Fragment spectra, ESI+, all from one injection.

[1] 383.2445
83.0861 <24> 91.0547 <416>(C7H7+ benzyl/tropylium) 98.0968 <24> 100.1125 <38> 108.0811 <236>(C7H10N+ from *NCc1ccccc1) 117.1388 <29> 126.0913 <52>(C7H12NO+) 143.1179 <999>(C7H15N2O+)
250.1913 <159>(C14H24N3O+ from *NCCCCCCNC(=O)NCc1ccccc1) 276.1705 <371>(C15H22N3O2+ from *C(=O)NCCCCCCNC(=O)NCc1ccccc1) 383.2441 <44>(C22H31N4O2+ precursor)
Annotation: Likely 1-benzyl-3-[6-(benzylcarbamoylamino)hexyl]urea, O=C(NCCCCCCNC(=O)NCc1ccccc1)NCc1ccccc1 (C22H30N4O2, [M+H]+). Class: Benzene and substituted derivatives. RT = 5.7 min.
Possible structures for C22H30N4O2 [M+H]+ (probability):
1-benzyl-3-[6-(benzylcarbamoylamino)hexyl]urea, O=C(NCCCCCCNC(=O)NCc1ccccc1)NCc1ccccc1, p=0.74
other, p=0.26

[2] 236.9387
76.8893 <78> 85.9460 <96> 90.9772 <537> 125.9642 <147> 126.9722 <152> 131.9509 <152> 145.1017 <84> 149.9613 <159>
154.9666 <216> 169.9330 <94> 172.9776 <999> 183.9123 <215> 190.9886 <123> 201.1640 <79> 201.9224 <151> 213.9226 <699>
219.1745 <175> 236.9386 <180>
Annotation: Likely inorganic or metal-containing ion. RT = 5.7 min

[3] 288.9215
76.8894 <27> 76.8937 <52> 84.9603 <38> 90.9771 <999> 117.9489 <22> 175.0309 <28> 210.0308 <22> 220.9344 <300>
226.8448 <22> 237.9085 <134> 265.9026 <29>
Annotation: Likely inorganic or metal-containing ion. RT = 5.7 min

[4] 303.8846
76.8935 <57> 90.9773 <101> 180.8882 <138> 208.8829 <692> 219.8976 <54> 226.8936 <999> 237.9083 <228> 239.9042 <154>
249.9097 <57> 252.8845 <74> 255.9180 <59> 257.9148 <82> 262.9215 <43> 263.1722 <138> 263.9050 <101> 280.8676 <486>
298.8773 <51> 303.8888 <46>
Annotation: Likely inorganic or metal-containing ion. RT = 5.7 min

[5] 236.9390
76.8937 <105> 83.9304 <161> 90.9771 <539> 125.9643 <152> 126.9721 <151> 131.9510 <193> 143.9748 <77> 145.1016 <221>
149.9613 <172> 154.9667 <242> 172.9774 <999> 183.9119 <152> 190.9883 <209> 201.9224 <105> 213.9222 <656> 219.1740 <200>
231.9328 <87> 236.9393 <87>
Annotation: Likely inorganic or metal-containing ion. RT = 5.8 min

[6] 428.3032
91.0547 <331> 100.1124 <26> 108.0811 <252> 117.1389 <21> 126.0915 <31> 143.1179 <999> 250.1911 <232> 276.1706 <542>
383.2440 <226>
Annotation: Small ions: 108.0811 C7H10N+, 91.0547 C7H7+. RT = 5.8 min

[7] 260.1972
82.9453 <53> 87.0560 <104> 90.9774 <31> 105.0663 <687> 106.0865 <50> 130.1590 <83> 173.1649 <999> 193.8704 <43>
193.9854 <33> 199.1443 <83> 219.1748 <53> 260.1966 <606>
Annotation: Tentative formulas, best first: C12H26N3O3+ (74% of fragment height). If right, neutral C12H25N3O3, [M+H]+. If C12H26N3O3+: fragments: 199.1443 C10H19N2O2+, 173.1649 C9H21N2O+, 130.1590 C8H20N+, 106.0865 C4H12NO2+, 105.0663 C3H9N2O2+, 87.0560 C3H7N2O+. RT = 5.8 min

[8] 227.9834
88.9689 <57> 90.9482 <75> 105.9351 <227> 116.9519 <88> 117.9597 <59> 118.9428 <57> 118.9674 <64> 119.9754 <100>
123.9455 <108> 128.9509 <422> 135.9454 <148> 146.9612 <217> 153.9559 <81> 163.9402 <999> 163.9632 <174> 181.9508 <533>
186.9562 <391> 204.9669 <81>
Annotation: Likely inorganic or metal-containing ion. RT = 5.8 min

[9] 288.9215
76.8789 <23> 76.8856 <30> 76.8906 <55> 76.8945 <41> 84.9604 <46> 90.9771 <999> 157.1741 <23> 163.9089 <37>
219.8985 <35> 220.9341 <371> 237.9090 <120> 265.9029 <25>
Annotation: Likely inorganic or metal-containing ion. RT = 5.8 min

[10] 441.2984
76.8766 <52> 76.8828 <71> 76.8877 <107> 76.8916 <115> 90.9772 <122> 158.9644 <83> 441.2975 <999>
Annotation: Ion formula probably C26H42NaO4+. RT = 5.8 min

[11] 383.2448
76.8886 <38> 76.8924 <23> 91.0547 <420>(C7H7+ benzyl/tropylium) 100.1125 <47>(C6H14N+) 108.0811 <281>(C7H10N+ from *NCc1ccccc1) 117.1390 <39> 126.0917 <42>(C7H12NO+) 143.1179 <999>(C7H15N2O+)
250.1912 <136>(C14H24N3O+ from *NCCCCCCNC(=O)NCc1ccccc1) 276.1707 <405>(C15H22N3O2+ from *C(=O)NCCCCCCNC(=O)NCc1ccccc1) 383.2464 <50>(C22H31N4O2+ precursor)
Annotation: Likely 1-benzyl-3-[6-(benzylcarbamoylamino)hexyl]urea, O=C(NCCCCCCNC(=O)NCc1ccccc1)NCc1ccccc1 (C22H30N4O2, [M+H]+). Class: Benzene and substituted derivatives. RT = 5.8 min.
Possible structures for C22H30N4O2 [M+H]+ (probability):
1-benzyl-3-[6-(benzylcarbamoylamino)hexyl]urea, O=C(NCCCCCCNC(=O)NCc1ccccc1)NCc1ccccc1, p=0.74
other, p=0.26

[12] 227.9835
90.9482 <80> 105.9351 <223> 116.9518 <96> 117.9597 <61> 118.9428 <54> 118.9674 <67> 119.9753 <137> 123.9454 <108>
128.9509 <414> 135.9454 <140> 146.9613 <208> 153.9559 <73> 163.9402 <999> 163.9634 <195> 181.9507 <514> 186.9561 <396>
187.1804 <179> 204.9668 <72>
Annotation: Likely inorganic or metal-containing ion. RT = 5.9 min

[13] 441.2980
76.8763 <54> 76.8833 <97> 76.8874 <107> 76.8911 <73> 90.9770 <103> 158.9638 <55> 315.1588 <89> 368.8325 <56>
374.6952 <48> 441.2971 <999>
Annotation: Ion formula probably C26H42NaO4+. RT = 5.9 min

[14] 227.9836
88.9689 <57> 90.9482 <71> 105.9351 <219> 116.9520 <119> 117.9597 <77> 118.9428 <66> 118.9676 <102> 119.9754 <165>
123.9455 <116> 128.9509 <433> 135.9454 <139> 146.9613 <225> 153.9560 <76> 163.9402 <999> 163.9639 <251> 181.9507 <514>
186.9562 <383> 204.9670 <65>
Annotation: Likely inorganic or metal-containing ion. RT = 6.0 min

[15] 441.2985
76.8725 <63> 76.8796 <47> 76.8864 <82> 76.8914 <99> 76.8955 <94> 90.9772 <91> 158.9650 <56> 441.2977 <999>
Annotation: Ion formula probably C26H42NaO4+. RT = 6.1 min

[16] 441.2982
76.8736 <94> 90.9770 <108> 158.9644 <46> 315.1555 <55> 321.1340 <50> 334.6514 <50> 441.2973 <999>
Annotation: Ion formula probably C26H42NaO4+. This scan alone may not settle the call. RT = 6.2 min

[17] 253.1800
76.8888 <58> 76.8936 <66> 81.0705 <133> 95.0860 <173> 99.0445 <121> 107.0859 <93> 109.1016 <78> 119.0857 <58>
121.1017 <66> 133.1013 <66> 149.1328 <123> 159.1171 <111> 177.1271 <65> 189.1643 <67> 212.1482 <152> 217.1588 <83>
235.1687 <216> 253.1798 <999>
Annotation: Precursor loses H2O to 235.1687, 2 H2O to 217.1588, CH2O2 + H2O to 189.1643. Small ions: 149.1328 C11H17+, 133.1013 C10H13+, 121.1017 C9H13+, 119.0857 C9H11+, 109.1016 C8H13+, 107.0859 C8H11+, 99.0445 C5H7O2+, 95.0860 C7H11+, 81.0705 C6H9+. RT = 6.3 min

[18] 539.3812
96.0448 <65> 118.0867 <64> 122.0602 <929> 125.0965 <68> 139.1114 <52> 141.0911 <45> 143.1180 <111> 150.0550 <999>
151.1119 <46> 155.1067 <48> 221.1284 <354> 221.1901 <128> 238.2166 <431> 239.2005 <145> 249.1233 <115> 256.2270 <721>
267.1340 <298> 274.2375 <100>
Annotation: Tentative formulas, best first: C26H56N2O7P+ (100% of fragment height). Small ions: 143.1180 C7H15N2O+, 125.0965 C8H13O+, 122.0602 C7H8NO+, 118.0867 C5H12NO2+, 96.0448 C5H6NO+. RT = 6.3 min

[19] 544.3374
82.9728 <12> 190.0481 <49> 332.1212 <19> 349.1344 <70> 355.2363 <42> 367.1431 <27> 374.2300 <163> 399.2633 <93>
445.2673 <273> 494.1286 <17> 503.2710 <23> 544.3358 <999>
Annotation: Tentative formulas, best first: C26H52NNaO7P+ (63% of fragment height). If right, neutral C26H52NO7P, [M+Na]+. If C26H52NNaO7P+: fragment formulas: 445.2673 C21H43NaO6P+, 399.2633 C20H41NaO4P+, 374.2300 C15H37NO7P+, 355.2363 C18H37NaO3P+. RT = 6.3 min

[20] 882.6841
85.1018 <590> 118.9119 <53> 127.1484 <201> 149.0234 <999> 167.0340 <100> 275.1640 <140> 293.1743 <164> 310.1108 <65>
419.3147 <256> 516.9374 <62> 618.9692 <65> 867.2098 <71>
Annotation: Small ions: 127.1484 C9H19+, 85.1018 C6H13+. RT = 6.3 min

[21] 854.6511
85.1017 <591>(C6H13+) 127.1483 <144>(C9H19+) 149.0233 <999>(C8H5O3+) 167.0341 <76>(C8H7O4+) 275.1640 <64>(C17H23O3+) 293.1738 <66>(C17H25O4+) 419.3151 <70>(C26H43O4+) 447.3459 <23>
Annotation: [2M+NH4]+ of C26H42O4; a weak lead is Diisononyl phthalate, CC(C)CCCCCCOC(=O)c1ccccc1C(=O)OCCCCCCC(C)C or something close to it. Class: Benzene and substituted derivatives. This ion alone may not settle the call. RT = 6.4 min

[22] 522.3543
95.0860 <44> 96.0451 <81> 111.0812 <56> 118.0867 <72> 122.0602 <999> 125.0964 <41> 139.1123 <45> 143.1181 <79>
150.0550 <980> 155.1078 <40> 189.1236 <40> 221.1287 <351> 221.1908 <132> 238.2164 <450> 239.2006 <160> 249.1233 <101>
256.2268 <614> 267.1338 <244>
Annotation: Small ions: 143.1181 C7H15N2O+, 122.0602 C7H8NO+, 118.0867 C5H12NO2+, 111.0812 C7H11O+, 96.0451 C5H6NO+. RT = 6.4 min

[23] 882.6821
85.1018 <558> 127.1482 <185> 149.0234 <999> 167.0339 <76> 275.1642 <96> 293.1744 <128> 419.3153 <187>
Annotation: Small ions: 127.1482 C9H19+, 85.1018 C6H13+. RT = 6.4 min

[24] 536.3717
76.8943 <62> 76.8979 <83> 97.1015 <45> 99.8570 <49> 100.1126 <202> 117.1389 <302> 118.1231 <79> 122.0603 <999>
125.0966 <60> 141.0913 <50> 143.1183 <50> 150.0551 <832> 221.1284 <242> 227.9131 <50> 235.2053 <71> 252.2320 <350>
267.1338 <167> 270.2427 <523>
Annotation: Small ions: 125.0966 C8H13O+, 122.0603 C7H8NO+, 118.1231 C6H16NO+, 117.1389 C6H17N2+, 100.1126 C6H14N+. RT = 6.4 min

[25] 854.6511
85.1017 <503>(C6H13+) 127.1482 <117>(C9H19+) 149.0233 <999>(C8H5O3+) 167.0339 <65>(C8H7O4+) 275.1638 <74>(C17H23O3+) 293.1745 <74>(C17H25O4+) 419.3160 <62>(C26H43O4+)
Annotation: Likely formula C26H42O4 ([2M+NH4]+, ion C52H88NO8+). Class: Benzene and substituted derivatives. This ion alone may not settle the call. RT = 6.5 min

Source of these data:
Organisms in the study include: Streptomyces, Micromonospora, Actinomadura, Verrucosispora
Mass spectrometer: Q Exactive
Study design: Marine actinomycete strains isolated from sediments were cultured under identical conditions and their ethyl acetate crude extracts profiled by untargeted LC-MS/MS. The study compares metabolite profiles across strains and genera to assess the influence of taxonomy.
Time: 7 days
Method: Q Exactive, C18, positive mode
Extract: ethyl acetate
Medium: medium A1
Strain: PTE-052
Material: bacterial culture crude extract
Project: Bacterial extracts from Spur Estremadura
